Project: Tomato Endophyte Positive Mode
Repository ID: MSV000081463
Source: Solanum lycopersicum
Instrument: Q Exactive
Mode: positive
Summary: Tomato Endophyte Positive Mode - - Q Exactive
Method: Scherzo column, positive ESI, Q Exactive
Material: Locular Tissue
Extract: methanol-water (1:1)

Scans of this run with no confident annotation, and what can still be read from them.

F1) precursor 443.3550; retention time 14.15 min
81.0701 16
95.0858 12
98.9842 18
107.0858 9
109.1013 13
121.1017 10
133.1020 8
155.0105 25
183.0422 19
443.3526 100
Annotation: Fragments with one fitting formula: 133.1020 C10H13+, 121.1017 C9H13+, 109.1013 C8H13+, 107.0858 C8H11+, 95.0858 C7H11+, 81.0701 C6H9+. Formula: undetermined. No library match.

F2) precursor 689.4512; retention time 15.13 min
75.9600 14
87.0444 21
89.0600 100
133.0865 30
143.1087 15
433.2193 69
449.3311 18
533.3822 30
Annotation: Fragments with one fitting formula: 133.0865 C6H13O3+, 89.0600 C4H9O2+, 87.0444 C4H7O2+. Formula candidates: C33H71O10P2+, score 0.14. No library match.

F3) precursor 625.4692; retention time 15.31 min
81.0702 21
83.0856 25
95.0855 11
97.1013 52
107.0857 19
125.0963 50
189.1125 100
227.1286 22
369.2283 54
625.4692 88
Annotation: Best ion formula, uncertain: C36H65O8+. Another ion of the same compound would help confirm this.
Peak formulas, by exact mass: 625.4692: precursor; 369.2283: C20H33O6+; 227.1286: C12H19O4+; 189.1125: C9H17O4+; 125.0963: C8H13O+; 107.0857: C8H11+; 97.1013: C7H13+; 95.0855: C7H11+; 83.0856: C6H11+; 81.0702: C6H9+

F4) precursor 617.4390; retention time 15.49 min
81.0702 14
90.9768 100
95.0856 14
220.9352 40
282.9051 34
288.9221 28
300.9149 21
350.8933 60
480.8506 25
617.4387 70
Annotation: The ion is C35H62NaO7+. This scan alone may not settle the call. Some main peaks are unassigned, so the spectrum may be mixed.
